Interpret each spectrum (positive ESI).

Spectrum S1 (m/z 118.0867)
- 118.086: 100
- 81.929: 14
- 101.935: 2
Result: Best ion formula, uncertain: C5H12NO2+. A better scan would help confirm this. Eluted at 317 s.

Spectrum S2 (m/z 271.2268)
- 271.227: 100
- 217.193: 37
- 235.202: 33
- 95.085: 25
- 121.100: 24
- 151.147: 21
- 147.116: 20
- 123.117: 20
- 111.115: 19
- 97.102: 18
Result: The ion is C16H31O3+. Eluted at 355 s.

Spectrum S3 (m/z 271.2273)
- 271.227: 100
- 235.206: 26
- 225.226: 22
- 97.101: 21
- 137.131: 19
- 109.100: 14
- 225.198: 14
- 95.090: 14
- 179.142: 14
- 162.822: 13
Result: The ion is C16H31O3+. Eluted at 359 s.

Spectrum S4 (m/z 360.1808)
- 163.076: 100 C10H11O2+
- 105.033: 21 C7H5O+
- 164.078: 14
- 171.104: 14 C12H13N+•
- 85.030: 9
- 325.197: 8
- 327.179: 7
- 127.073: 7
- 153.090: 7 C9H13O2+
- 331.685: 7
Result: Best ion formula, uncertain: C20H26NO5+. Confidence 0.81. Eluted at 288 s.
Structure candidates for C20H22O5 [M+NH4]+, most likely first: Di(propylene glycol) dibenzoate, CC(COCC(C)OC(=O)c1ccccc1)OC(=O)c1ccccc1 30%; 2-(2-benzoyloxypropoxy)propyl benzoate, CC(COC(=O)c1ccccc1)OCC(C)OC(=O)c1ccccc1 4%; not listed 66%

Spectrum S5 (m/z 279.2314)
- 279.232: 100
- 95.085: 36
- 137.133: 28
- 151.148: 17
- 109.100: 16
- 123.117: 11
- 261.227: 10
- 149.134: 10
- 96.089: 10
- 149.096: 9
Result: The ion is C18H31O2+. A better scan would help confirm this. Eluted at 357 s.

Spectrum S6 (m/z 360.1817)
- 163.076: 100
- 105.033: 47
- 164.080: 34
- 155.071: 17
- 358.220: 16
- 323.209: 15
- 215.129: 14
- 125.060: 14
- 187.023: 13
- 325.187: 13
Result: Best ion formula, uncertain: C20H26NO5+. Eluted at 286 s.

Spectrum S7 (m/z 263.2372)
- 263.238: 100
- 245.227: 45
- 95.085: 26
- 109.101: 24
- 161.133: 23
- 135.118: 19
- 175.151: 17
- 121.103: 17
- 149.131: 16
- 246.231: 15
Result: The ion is C18H31O+. Eluted at 377 s.

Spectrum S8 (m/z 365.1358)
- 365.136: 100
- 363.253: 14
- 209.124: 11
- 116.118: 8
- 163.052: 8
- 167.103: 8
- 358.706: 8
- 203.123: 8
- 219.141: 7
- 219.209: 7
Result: The ion is C20H22NaO5+. Another ion of the same compound would help confirm this. Eluted at 345 s.

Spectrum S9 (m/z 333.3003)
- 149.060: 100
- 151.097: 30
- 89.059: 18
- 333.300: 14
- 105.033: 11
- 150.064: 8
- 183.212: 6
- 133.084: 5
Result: C19H41O4+; most likely C19H40O4 as [M+H]+. No structure assigned. Eluted at 415 s.

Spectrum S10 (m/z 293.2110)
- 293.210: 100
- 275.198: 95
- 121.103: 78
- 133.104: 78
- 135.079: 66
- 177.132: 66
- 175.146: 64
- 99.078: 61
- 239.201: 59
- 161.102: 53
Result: Best ion formula, uncertain: C18H29O3+. Much of the strong signal is not assigned to this ion. Eluted at 302 s.

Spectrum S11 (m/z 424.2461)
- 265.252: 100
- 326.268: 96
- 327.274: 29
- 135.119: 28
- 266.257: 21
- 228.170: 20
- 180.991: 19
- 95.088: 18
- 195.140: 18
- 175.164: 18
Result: C19H39NO7P+; most likely C19H38NO7P as [M+H]+. No structure assigned. Eluted at 357 s.

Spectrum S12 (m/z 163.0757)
- 105.033: 100 C7H5O+ (C3H6O lost)
- 163.076: 84 precursor
- 79.991: 12
- 106.034: 9
- 119.048: 8
- 102.967: 8
- 108.020: 7
Result: C10H11O2+; most likely C10H10O2 as [M+H]+. No structure assigned. Confidence 0.89. Eluted at 354 s.
Structure candidates for C10H10O2 [M+H]+, most likely first: 1-(7-methoxycyclohepta-1,3,4,6-tetraen-1-yl)ethanone, COC1=CC=C=CC=C1C(C)=O 22%; 3-methyl-2,4-benzodioxepine, CC1OC=c2ccccc2=CO1 16%; Allyl benzoate, C=CCOC(=O)c1ccccc1 9%; Benzoylacetone, CC(=O)CC(=O)c1ccccc1 7%; not listed 46%

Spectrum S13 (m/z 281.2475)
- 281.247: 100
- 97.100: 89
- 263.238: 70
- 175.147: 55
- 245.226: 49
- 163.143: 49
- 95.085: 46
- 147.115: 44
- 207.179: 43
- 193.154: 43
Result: Best ion formula, uncertain: C18H33O2+. A better scan would help confirm this. Much of the strong signal is not assigned to this ion. Eluted at 333 s.

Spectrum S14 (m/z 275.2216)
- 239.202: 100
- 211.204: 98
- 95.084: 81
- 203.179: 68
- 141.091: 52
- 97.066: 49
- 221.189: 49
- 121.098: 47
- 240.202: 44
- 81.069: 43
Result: Best ion formula, uncertain: C15H31O4+. Much of the strong signal is not assigned to this ion. Eluted at 303 s.

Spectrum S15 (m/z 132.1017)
- 132.102: 100 precursor
- 86.096: 80 C5H12N+ (CH2O2 lost)
- 113.961: 12
- 87.104: 11
Result: Tentatively Leucine, CC(C)CC(N)C(=O)O or a related isomer (C6H13NO2, [M+H]+). Confidence 0.61. Eluted at 334 s.
Structure candidates for C6H13NO2 [M+H]+, most likely first: Leucine, CC(C)CC(N)C(=O)O 61%; Isoleucine, CCC(C)C(N)C(=O)O 7%; not listed 32%

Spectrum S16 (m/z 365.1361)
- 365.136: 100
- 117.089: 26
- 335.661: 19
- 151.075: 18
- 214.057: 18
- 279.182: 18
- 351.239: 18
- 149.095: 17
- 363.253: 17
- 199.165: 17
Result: Best ion formula, uncertain: C20H22NaO5+. Another ion of the same compound would help confirm this. Much of the strong signal is not assigned to this ion. Eluted at 351 s.

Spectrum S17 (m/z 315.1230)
- 149.060: 100 C9H9O2+
- 150.062: 12
- 105.033: 10 C7H5O+
- 279.230: 7
- 279.196: 7
- 95.083: 5
- 277.214: 5
Result: C18H19O5+; most likely C18H18O5 as [M+H]+. No structure assigned. Confidence 0.85. Eluted at 307 s.
Structure candidates for C18H18O5 [M+H]+, most likely first: Diethylene glycol dibenzoate, O=C(OCCOCCOC(=O)c1ccccc1)c1ccccc1 31%; not listed 69%

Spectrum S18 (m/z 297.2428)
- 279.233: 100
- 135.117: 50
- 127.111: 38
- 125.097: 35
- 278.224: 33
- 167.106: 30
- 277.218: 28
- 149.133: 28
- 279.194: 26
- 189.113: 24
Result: The ion is C18H33O3+. A better scan would help confirm this. Eluted at 315 s.

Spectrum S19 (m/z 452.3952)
- 435.369: 100 C24H51O6+ (NH3 lost)
- 239.151: 34
- 436.371: 28
- 452.393: 24 precursor
- 133.087: 22
- 89.062: 12
- 105.068: 10
- 433.323: 10
- 436.414: 9
- 435.418: 8
Result: Best ion formula, uncertain: C24H54NO6+. A better scan would help confirm this. Confidence 0.72. Eluted at 422 s.
Structure candidates for C24H50O6 [M+NH4]+, most likely first: CCCCCCCCCCCCCCOCCOCCOCCOCCOCCO 28%; not listed 72%

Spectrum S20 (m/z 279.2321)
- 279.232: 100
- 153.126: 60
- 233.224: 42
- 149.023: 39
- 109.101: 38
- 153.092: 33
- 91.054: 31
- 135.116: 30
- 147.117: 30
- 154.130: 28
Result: The ion is C18H31O2+. A better scan would help confirm this. Eluted at 391 s.

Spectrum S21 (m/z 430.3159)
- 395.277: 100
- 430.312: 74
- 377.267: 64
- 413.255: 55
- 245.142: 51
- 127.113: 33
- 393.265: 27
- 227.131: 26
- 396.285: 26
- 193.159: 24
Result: Neutral losses: H2O + NH3 to 395.277. No formula scored well. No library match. Eluted at 285 s.

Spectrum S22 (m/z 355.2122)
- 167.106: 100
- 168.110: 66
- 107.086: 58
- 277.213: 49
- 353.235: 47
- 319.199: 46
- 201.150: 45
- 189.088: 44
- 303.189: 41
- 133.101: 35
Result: Best ion formula, uncertain: C19H31O6+. A better scan would help confirm this. Much of the strong signal is not assigned to this ion. Eluted at 285 s.

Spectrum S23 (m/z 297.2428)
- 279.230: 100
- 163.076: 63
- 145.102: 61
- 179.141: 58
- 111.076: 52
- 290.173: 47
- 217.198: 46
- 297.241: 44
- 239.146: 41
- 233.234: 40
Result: The ion is C18H33O3+. Much of the strong signal is not assigned to this ion. Eluted at 303 s.

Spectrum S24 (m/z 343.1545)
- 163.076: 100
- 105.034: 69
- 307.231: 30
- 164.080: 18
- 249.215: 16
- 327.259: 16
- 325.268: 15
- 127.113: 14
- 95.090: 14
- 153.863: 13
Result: Tentatively Di(propylene glycol) dibenzoate, CC(COCC(C)OC(=O)c1ccccc1)OC(=O)c1ccccc1 or a related isomer (C20H22O5, [M+H]+). Much of the strong signal is not assigned to this ion. Eluted at 338 s.

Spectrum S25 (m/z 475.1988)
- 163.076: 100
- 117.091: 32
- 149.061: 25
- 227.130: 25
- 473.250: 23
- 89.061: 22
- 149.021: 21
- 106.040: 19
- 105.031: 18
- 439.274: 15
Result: Small ions: 106.040 C5H4N3+, 89.061 C4H9O2+. Commonly read as 89.061 (polyethylene glycol unit), though other structures fit. No formula scored well. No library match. Eluted at 312 s.

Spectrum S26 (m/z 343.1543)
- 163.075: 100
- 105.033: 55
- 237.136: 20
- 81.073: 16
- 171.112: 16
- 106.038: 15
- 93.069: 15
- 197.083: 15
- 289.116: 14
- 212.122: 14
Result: C20H23O5+; most likely C20H22O5 as [M+H]+. No structure assigned. Much of the strong signal is not assigned to this ion. Eluted at 355 s.

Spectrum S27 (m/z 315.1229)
- 149.061: 100 C9H9O2+
- 150.063: 16
- 105.033: 14 C7H5O+
- 297.207: 7
- 279.195: 6
- 279.232: 6
- 277.219: 5
- 107.086: 5 C8H11+
- 159.102: 5
- 109.098: 5
Result: C18H19O5+; most likely C18H18O5 as [M+H]+. No structure assigned. Confidence 0.86. Eluted at 305 s.
Structure candidates for C18H18O5 [M+H]+, most likely first: Diethylene glycol dibenzoate, O=C(OCCOCCOC(=O)c1ccccc1)c1ccccc1 40%; not listed 60%

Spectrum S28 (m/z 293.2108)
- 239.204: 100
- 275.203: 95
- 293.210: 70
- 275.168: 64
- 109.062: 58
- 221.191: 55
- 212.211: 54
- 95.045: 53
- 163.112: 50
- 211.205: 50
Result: The ion is C18H29O3+. A better scan would help confirm this. Much of the strong signal is not assigned to this ion. Eluted at 299 s.

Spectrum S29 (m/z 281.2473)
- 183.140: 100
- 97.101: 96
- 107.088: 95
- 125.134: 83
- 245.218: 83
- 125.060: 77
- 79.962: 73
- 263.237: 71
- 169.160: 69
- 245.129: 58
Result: Best ion formula, uncertain: C18H33O2+. Much of the strong signal is not assigned to this ion. Eluted at 335 s.

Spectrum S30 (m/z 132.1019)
- 132.101: 100 precursor
- 86.096: 44 C5H12N+ (CH2O2 lost)
- 113.963: 8
Result: C6H14NO2+; most likely C6H13NO2 as [M+H]+. No structure assigned. Likely class: Carboxylic acids and derivatives. Confidence 0.89. Eluted at 338 s.
Structure candidates for C6H13NO2 [M+H]+, most likely first: Leucine, CC(C)CC(N)C(=O)O 7%; Isoleucine, CCC(C)C(N)C(=O)O 5%; not listed 88%

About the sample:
Species: Homo sapiens
Instrument: maXis
Preparation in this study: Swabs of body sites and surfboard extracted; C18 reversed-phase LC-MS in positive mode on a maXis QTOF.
This injection: method: C18 reversed phase, positive mode, maXis; material: skin swab: Foot
Data set: Surferbiome Ireland
